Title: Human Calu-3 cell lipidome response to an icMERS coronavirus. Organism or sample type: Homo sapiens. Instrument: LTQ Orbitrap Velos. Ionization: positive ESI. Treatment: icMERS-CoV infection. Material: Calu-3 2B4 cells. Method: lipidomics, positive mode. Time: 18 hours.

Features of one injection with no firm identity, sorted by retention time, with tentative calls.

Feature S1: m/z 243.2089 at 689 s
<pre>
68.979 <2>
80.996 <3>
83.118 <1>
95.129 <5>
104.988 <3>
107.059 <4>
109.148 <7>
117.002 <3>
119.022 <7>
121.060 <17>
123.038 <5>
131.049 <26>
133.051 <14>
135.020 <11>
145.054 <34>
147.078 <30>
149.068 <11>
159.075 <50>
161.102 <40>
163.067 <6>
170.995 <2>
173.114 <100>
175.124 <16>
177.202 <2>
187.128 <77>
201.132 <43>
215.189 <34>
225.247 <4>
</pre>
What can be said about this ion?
Ion formula C18H27+; adduct and structure open. A better scan would help confirm this. Some main peaks are unassigned, so the spectrum may be mixed.

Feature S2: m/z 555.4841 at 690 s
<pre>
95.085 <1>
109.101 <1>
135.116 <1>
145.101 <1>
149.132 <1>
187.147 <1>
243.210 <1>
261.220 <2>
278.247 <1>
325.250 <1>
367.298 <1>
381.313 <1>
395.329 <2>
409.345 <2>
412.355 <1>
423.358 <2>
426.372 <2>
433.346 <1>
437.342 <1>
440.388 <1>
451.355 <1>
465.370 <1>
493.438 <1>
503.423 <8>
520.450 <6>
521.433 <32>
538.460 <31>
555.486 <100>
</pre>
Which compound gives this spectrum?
Tentative composition C36H63N2O2+. A better scan would help confirm this.

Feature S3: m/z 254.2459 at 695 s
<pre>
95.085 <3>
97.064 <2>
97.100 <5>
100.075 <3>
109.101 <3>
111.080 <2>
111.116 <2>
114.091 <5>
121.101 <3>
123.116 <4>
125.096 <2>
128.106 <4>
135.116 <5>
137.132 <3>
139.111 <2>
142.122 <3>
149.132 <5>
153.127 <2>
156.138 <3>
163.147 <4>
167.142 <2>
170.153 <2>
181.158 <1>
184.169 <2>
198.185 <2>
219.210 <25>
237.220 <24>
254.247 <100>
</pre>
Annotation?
A weak lead: FA 16:1 amide, C16H31NO, [M+H]+.
Peak assignments: m/z 95.085 C7H11+; m/z 97.064 C6H9O+; m/z 97.100 C7H13+; m/z 100.075 C5H10NO+; m/z 109.101 C8H13+; m/z 111.080 C7H11O+; m/z 111.116 C8H15+; m/z 114.091 C6H12NO+; m/z 121.101 C9H13+; m/z 123.116 C9H15+; m/z 125.096 C8H13O+; m/z 128.106 C7H14NO+; m/z 135.116 C10H15+; m/z 137.132 C10H17+; m/z 139.111 C9H15O+; m/z 142.122 C8H16NO+; m/z 153.127 C10H17O+; m/z 156.138 C9H18NO+ (loss of C7H14); m/z 167.142 C11H19O+ (loss of C5H13N); m/z 170.153 C10H20NO+ (loss of C6H12); m/z 181.158 C12H21O+ (loss of C4H11N); m/z 184.169 C11H22NO+ (loss of C5H10); m/z 198.185 C12H24NO+ (loss of C4H8); m/z 219.210 C16H27+ (loss of H2O + NH3); m/z 237.220 C16H29O+ (loss of NH3); m/z 254.247 precursor

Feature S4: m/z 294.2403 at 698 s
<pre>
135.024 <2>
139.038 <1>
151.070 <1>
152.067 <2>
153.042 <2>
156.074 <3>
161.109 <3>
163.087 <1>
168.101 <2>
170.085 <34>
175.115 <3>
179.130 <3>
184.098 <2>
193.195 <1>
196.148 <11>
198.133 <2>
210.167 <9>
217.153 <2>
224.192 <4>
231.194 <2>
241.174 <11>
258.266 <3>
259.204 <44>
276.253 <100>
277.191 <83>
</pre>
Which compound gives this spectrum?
Tentative composition C18H32NO2+. A better scan would help confirm this. Some main peaks are unassigned, so the spectrum may be mixed.

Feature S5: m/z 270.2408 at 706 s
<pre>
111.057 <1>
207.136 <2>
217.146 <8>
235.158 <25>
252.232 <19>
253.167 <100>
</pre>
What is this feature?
Tentative composition C16H32NO2+. Some main peaks are unassigned, so the spectrum may be mixed.

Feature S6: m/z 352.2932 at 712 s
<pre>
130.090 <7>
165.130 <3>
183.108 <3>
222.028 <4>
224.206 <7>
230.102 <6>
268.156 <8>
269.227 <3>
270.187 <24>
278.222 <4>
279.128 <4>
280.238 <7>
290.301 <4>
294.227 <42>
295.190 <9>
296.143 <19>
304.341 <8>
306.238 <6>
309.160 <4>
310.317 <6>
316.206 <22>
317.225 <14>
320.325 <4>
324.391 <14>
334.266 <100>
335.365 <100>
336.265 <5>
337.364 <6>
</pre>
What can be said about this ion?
Tentative composition C20H38N3O2+. A better scan would help confirm this. Some main peaks are unassigned, so the spectrum may be mixed.

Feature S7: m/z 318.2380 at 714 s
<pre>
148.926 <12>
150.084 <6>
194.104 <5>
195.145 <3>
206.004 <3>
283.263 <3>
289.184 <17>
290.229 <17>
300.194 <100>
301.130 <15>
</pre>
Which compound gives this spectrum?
Ion formula C18H33NNaO2+; adduct and structure open. Another ion of the same compound would help confirm this.

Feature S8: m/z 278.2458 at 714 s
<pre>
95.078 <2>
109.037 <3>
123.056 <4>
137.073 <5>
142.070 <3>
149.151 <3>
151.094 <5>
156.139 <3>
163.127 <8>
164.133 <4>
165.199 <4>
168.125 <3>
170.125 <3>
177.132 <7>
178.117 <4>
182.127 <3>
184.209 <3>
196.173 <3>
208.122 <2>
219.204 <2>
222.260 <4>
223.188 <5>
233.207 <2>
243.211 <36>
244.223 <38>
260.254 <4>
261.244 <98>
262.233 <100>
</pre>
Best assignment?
Tentative composition C18H32NO+. Some main peaks are unassigned, so the spectrum may be mixed.

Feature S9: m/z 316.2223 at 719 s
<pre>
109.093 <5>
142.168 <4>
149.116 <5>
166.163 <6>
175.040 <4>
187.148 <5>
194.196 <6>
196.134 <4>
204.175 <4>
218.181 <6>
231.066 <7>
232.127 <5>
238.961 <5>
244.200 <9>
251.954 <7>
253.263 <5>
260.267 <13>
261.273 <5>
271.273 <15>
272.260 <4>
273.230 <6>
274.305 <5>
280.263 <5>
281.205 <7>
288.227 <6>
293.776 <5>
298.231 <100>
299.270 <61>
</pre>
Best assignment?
Tentative composition C18H31NNaO2+. Another ion of the same compound would help confirm this.

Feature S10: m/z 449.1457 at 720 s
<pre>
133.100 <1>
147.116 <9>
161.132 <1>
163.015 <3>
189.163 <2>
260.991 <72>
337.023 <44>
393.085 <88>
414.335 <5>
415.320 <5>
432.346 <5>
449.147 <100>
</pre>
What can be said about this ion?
Losses from the precursor: C4H8 to 393.085. Fragments with one fitting formula: 147.116 C11H15+. Candidate ion formulas, none certain: C19H31O8P2+ (score 0.35, explains 83%); C24H27NaO5P+ (score 0.13, explains 83%).

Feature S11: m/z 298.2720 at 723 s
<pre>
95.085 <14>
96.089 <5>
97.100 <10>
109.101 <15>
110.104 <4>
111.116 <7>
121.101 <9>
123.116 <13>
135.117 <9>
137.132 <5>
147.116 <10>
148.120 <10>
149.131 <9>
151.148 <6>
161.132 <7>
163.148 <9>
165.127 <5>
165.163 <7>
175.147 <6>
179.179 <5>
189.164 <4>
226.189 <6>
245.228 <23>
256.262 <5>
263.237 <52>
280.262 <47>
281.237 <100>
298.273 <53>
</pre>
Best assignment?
Ion formula C18H36NO2+; adduct and structure open.

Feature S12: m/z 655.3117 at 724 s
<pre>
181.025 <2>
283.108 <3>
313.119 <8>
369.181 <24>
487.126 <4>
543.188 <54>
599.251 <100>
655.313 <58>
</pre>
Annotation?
Losses from the precursor: C4H8 to 599.251. Candidate ion formulas, none certain: C40H44N2NaO5+ (score 0.19, explains 100%).

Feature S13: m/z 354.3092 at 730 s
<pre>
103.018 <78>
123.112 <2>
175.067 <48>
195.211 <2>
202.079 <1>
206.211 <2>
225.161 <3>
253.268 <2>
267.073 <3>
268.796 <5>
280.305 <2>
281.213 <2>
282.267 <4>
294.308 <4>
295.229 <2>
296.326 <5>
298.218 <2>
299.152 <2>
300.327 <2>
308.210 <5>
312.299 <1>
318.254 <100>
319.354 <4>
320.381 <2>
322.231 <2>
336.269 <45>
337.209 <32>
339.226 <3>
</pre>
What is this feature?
Likely siloxane background ion. A better scan would help confirm this.

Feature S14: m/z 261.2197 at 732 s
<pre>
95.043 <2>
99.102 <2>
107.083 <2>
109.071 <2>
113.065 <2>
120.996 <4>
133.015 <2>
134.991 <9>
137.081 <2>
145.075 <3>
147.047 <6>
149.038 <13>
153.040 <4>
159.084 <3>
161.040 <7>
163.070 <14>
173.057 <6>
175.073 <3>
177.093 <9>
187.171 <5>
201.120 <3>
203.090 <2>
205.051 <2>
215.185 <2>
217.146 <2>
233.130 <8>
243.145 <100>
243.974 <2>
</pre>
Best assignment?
Ion formula C18H29O+; adduct and structure open. A better scan would help confirm this. Some main peaks are unassigned, so the spectrum may be mixed.

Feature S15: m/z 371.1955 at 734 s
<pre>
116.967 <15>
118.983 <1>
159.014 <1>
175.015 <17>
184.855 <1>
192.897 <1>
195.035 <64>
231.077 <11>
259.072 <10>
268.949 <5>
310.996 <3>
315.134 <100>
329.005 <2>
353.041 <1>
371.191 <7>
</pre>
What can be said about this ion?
Losses from the precursor: C4H8 to 315.134. Candidate ion formulas, none certain: C19H32O5P+ (score 0.38, explains 66%).

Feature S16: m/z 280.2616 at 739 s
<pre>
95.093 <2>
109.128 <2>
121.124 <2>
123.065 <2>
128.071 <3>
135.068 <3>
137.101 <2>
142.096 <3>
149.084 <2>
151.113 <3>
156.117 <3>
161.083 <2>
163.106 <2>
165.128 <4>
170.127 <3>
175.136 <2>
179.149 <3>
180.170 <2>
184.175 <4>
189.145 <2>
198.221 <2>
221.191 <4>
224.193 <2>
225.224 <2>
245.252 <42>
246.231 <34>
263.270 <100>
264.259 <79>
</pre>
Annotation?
Ion formula C18H34NO+; adduct and structure open. A better scan would help confirm this. Some main peaks are unassigned, so the spectrum may be mixed.

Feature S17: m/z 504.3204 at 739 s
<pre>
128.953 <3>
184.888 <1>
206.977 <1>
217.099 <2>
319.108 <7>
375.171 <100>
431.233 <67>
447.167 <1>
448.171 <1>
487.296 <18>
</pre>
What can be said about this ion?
Tentative composition C29H47NO4P+.
Possible structures for C29H43O4P [M+NH4]+ (probability): CC(C)(C)c1cc2c(c(C(C)(C)C)c1)OP(=O)(O)Oc1c(cc(C(C)(C)C)cc1C(C)(C)C)C2, p=0.47; none of these, p=0.53
Peak assignments: m/z 319.108 C17H20O4P+; m/z 375.171 C21H28O4P+; m/z 431.233 C25H36O4P+ (loss of C4H11N); m/z 487.296 C29H44O4P+ (loss of NH3)

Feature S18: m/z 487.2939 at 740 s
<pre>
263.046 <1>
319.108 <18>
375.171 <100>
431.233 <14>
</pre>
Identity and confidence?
Tentatively CC(C)(C)c1cc2c(c(C(C)(C)C)c1)OP(=O)(O)Oc1c(cc(C(C)(C)C)cc1C(C)(C)C)C2 (C29H43O4P, [M+H]+). Likely class: Organic phosphoric acids and derivatives.
Possible structures for C29H43O4P [M+H]+ (probability): CC(C)(C)c1cc2c(c(C(C)(C)C)c1)OP(=O)(O)Oc1c(cc(C(C)(C)C)cc1C(C)(C)C)C2, p=0.54; CC(C)(C)c1ccc2c(C(C)(C)C)c1Cc1c(C(C)(C)C)ccc(c1C(C)(C)C)OP(=O)(O)O2, p=0.04; COP1(=O)Oc2c(cc(C(C)(C)C)cc2C(C)(C)C)-c2cc(C(C)(C)C)cc(C(C)(C)C)c2O1, p=0.04; CC(C)(C)c1cc2c(c(C(C)(C)C)c1)Cc1c(cc(C(C)(C)C)cc1C(C)(C)C)OP(=O)(O)O2, p=0.04; none of these, p=0.34
Peak assignments: m/z 319.108 C17H20O4P+; m/z 375.171 C21H28O4P+; m/z 431.233 C25H36O4P+ (loss of C4H8)

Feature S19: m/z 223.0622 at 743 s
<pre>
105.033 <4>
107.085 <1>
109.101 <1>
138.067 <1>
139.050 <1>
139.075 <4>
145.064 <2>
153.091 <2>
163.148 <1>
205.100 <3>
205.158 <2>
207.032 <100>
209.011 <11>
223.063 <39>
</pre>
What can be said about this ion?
Likely siloxane background ion.
